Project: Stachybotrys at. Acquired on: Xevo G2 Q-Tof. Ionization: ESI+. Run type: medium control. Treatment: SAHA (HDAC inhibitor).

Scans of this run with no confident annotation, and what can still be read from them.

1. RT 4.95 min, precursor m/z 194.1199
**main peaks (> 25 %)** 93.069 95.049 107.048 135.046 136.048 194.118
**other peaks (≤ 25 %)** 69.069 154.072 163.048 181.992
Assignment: Mass differences fit C3H9N to 135.046. Main product ions: 107.048 C7H7O+, 93.069 C7H9+. Likely formula C11H15NO2 ([M+H]+, ion C11H16NO2+). Much of the strong signal is not assigned to this ion.

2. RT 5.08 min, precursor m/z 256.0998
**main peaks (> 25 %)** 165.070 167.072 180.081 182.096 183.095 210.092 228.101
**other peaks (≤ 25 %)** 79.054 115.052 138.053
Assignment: Mass differences fit CH2O2 to 210.092, C2H2O3 to 182.096. Fragment formulas: 228.101 C14H14NO2+, 210.092 C14H12NO+, 182.096 C13H12N+, 180.081 C13H10N+. Likely formula C15H13NO3 ([M+H]+, ion C15H14NO3+). Estimated probability 0.73.

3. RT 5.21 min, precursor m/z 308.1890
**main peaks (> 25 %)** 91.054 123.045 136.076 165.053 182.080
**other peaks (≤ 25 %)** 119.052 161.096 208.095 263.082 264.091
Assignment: Fragments: 182.080 C9H12NO3+, 161.096 C11H13O+, 136.076 C8H10NO+, 91.054 C7H7+. Likely formula C17H25NO4 ([M+H]+, ion C17H26NO4+).

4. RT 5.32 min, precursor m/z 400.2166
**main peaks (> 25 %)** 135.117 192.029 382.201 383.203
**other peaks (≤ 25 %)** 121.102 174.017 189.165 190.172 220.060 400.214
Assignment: Mass differences fit H2O to 382.201. Fragment formulas: 382.201 C23H28NO4+, 220.060 C11H10NO4+, 192.029 C9H6NO4+, 135.117 C10H15+, 121.102 C9H13+. Best ion formula, uncertain: C23H30NO5+. Estimated probability 0.71.
Chance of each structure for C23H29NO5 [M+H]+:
Chartarlactam A, CC1CCC2C(C)(C)C(O)CCC2(C)C12Cc1c(O)cc3c(c1O2)C(=O)NC3=O: 0.20
Spirodihydrobenzofuranlactam V, CC1CCC2C(C)(C)C(O)CCC2(C)C12Cc1c(cc3c(c1O)C(=O)N=C3O)O2: 0.06
other: 0.74

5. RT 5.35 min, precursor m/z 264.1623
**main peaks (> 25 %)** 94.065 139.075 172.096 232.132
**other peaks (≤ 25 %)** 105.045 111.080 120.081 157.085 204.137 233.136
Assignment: Mass differences fit CH4O to 232.132. Likely formula C15H21NO3 ([M+H]+, ion C15H22NO3+). Likely class: Benzene and substituted derivatives. Estimated probability 1.00.
Chance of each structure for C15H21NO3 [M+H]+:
9-anilino-9-oxononanoic acid, O=C(O)CCCCCCCC(=O)Nc1ccccc1: 0.24
methyl 8-anilino-8-oxooctanoate, COC(=O)CCCCCCC(=O)Nc1ccccc1: 0.22
other: 0.54

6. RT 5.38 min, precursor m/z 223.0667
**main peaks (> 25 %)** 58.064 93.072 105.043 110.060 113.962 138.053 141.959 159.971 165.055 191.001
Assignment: By mass alone: 58.064 C3H8N+.

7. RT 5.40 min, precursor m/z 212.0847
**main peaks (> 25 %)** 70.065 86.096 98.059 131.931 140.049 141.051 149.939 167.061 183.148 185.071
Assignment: Mass differences fit HCN to 185.071, CH3NO to 167.061. Best ion formula, uncertain: C12H10N3O+. A better scan would help confirm this.

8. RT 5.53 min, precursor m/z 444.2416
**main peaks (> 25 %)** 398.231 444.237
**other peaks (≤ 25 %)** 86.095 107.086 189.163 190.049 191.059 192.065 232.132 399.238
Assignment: Mass differences fit CH2O2 to 398.231. Fragments: 398.231 C24H32NO4+, 192.065 C10H10NO3+, 190.049 C10H8NO3+, 189.163 C14H21+. Likely formula C25H33NO6 ([M+H]+, ion C25H34NO6+). Estimated probability 0.77.

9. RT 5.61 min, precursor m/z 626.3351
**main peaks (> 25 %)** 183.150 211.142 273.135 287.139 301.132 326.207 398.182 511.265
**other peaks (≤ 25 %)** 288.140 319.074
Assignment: Likely formula C31H43N7O7 ([M+H]+, ion C31H44N7O7+). Estimated probability 0.90.

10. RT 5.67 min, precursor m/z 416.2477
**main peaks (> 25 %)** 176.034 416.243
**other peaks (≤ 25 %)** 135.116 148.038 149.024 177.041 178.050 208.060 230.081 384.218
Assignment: Mass differences fit CH4O to 384.218. Likely formula C24H33NO5 ([M+H]+, ion C24H34NO5+). Estimated probability 0.90.
Chance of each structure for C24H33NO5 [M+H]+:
COC1NC(=O)c2cc(O)c3c(c21)OC1(C3)C(C)CCC2C(C)(C)C(O)CCC21C (in silico): 0.13
COC1NC(=O)c2cc(O)c3c(c21)OC12CCC(O)C(C)(C)C1CCC(C)C2(C)C3: 0.05
other: 0.82

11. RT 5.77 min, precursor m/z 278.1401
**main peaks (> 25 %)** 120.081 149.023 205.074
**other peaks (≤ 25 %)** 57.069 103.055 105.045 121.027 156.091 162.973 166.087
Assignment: Main product ions: 149.023 C8H5O3+, 120.081 C8H10N+, 103.055 C8H7+, 57.069 C4H9+. Best ion formula, uncertain: C15H20NO4+. Estimated probability 0.59.

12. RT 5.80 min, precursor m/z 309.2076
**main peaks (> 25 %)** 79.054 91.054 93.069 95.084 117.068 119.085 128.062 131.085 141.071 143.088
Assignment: Assigned ions: 141.071 C11H9+, 131.085 C10H11+, 119.085 C9H11+, 95.084 C7H11+, 93.069 C7H9+, 91.054 C7H7+. Best ion formula, uncertain: C18H29O4+.

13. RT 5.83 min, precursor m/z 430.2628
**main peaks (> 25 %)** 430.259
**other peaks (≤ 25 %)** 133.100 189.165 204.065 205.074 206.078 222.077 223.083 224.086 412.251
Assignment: Best ion formula, uncertain: C25H36NO5+. A better scan would help confirm this.

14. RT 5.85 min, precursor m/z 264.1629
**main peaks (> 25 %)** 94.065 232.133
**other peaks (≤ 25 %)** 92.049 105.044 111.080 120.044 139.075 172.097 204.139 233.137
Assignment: Mass differences fit CH4O to 232.133, C2H4O2 to 204.139. Likely formula C15H21NO3 ([M+H]+, ion C15H22NO3+). Likely class: Benzene and substituted derivatives. Estimated probability 0.99.
Chance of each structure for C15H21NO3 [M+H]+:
9-anilino-9-oxononanoic acid, O=C(O)CCCCCCCC(=O)Nc1ccccc1: 0.24
methyl 8-anilino-8-oxooctanoate, COC(=O)CCCCCCC(=O)Nc1ccccc1: 0.22
other: 0.54

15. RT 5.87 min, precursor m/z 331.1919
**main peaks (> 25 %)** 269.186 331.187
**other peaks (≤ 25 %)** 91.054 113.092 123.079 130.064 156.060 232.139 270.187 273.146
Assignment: Best ion formula, uncertain: C18H28NaO4+. A better scan would help confirm this. Estimated probability 0.84.
Chance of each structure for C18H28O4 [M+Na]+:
5-O-Methylembelin, CCCCCCCCCCCC1=C(O)C(=O)C=C(OC)C1=O: 0.17
3-dodecyl-2,5-dihydroxycyclohexa-2,5-diene-1,4-dione, CCCCCCCCCCCCC1=C(O)C(=O)C=C(O)C1=O: 0.04
CC1C=CC2=CCCCC2C1CCC(O)CC(O)CC(=O)O: 0.03
other: 0.76
